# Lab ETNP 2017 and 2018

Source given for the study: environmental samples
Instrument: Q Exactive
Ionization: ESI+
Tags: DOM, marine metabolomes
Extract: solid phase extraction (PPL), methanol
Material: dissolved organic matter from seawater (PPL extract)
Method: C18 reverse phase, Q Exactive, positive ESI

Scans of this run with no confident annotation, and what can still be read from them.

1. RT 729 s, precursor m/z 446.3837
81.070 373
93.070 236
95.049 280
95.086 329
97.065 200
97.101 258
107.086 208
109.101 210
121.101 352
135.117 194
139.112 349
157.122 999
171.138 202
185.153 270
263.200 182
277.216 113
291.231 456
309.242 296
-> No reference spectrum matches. Tentative formulas, best first: C25H52NO5+, score 0.49. Low-mass fragments fit 171.138 C10H19O2+, 157.122 C9H17O2+, 139.112 C9H15O+, 135.117 C10H15+, 121.101 C9H13+, 109.101 C8H13+, 107.086 C8H11+, 97.101 C7H13+, 97.065 C6H9O+, 95.086 C7H11+, 93.070 C7H9+, 81.070 C6H9+.

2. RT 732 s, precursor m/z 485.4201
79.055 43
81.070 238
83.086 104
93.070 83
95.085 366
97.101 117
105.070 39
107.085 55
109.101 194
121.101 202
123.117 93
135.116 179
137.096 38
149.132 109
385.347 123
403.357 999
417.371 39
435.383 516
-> Likely formula C29H56O5 ([M+H]+, ion C29H57O5+). Estimated probability 0.86.
Annotated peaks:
- m/z 79.055 C6H7+
- m/z 81.070 C6H9+
- m/z 83.086 C6H11+
- m/z 93.070 C7H9+
- m/z 95.085 C7H11+
- m/z 97.101 C7H13+
- m/z 107.085 C8H11+
- m/z 109.101 C8H13+
- m/z 121.101 C9H13+
- m/z 123.117 C9H15+
- m/z 135.116 C10H15+
- m/z 149.132 C11H17+
- m/z 385.347 C27H45O+
- m/z 403.357 C27H47O2+
- m/z 435.383 C28H51O3+

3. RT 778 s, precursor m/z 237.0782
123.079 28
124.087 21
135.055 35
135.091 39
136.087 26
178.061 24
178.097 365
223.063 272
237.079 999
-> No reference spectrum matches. Formula: undetermined. Low-mass fragments fit 135.091 C8H11N2+.
